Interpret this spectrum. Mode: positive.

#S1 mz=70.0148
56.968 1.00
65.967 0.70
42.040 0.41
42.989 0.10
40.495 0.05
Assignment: Reads as inorganic or metal-containing ion. tR 35 s.

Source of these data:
Source given for the study: unidentified soil organisms
Instrument: TripleTOF 5600
Study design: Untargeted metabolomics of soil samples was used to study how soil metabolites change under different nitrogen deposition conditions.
Material: soil
Method: positive mode, TripleTOF 5600
Data set: Nitrogen deposition soil samples
